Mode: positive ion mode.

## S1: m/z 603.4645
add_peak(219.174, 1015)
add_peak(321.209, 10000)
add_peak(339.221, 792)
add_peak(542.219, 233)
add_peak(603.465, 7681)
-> Tentative formulas, best first: C34H67O6S+, score 0.16. RT 2.5 min.

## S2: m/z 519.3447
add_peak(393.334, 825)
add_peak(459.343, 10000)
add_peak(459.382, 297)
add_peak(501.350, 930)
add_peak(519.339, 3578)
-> Tentative composition C32H48NaO4+. RT 3.5 min.

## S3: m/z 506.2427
add_peak(147.020, 1196) <C5H8O3P+>
add_peak(321.029, 4292) <C11H15O7P2+>
add_peak(342.920, 228)
add_peak(377.091, 10000) <C15H23O7P2+>
add_peak(427.011, 595)
add_peak(433.156, 4641) <C19H31O7P2+ loss of C4H11N>
add_peak(446.150, 347)
add_peak(489.216, 9185) <C23H39O7P2+ loss of NH3>
add_peak(506.246, 2637) <precursor>
-> Ion C23H42NO7P2+, likely [M+NH4]+ of C23H38O7P2; structure open. Estimated probability 0.81. RT 2.3 min.
Candidates for C23H38O7P2 [M+NH4]+, with the chance of each: CC(C)(C)c1cc(C(C)(C)C)c(OP2OCC3(CO2)COP(=O)(O)OC3)c(C(C)(C)C)c1 (in silico) (0.18); other (0.82)

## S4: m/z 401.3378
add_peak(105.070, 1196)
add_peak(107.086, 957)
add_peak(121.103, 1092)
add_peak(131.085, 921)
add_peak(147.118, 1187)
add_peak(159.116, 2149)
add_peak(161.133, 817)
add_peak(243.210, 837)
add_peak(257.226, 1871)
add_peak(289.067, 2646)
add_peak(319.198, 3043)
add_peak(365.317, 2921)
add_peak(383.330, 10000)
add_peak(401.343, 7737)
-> Mass differences fit 2 H2O to 365.317. Low-mass fragments fit 161.133 C12H17+, 159.116 C12H15+, 107.086 C8H11+, 105.070 C8H9+. RT 2.1 min.

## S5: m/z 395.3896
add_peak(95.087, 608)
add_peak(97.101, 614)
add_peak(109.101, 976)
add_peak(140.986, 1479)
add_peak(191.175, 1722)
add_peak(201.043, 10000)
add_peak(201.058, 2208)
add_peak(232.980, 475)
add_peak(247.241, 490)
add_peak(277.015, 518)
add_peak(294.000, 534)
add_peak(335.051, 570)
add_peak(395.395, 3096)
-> Low-mass fragments fit 109.101 C8H13+, 97.101 C7H13+. RT 3.8 min.

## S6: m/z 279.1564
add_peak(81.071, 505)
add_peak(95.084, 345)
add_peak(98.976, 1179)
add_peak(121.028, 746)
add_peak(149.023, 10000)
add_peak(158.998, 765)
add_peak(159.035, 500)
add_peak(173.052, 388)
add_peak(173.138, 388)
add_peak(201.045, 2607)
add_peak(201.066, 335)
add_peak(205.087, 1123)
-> Probably not a sample metabolite as such: calcium adduct ion, CaC10H27N2O4+. Estimated probability 0.73. RT 3.0 min.

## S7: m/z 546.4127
add_peak(165.090, 10000) <C10H13O2+>
add_peak(195.034, 528)
add_peak(429.374, 653) <C29H49O2+>
add_peak(546.405, 5449)
add_peak(546.419, 4714) <precursor>
-> Tentative composition C31H57NNaO5+. This ion alone may not settle the call. Estimated probability 0.71. RT 3.8 min.

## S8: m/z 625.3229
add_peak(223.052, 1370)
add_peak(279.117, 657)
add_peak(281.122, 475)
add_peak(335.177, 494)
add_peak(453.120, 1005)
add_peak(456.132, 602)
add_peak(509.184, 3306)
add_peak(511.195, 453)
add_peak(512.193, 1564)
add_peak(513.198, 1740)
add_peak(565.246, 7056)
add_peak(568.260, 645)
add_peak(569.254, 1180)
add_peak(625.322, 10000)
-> No annotation. RT 4.7 min.

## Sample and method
Source: Homo sapiens
Method: QTOF positive mode
Material: plasma
Study: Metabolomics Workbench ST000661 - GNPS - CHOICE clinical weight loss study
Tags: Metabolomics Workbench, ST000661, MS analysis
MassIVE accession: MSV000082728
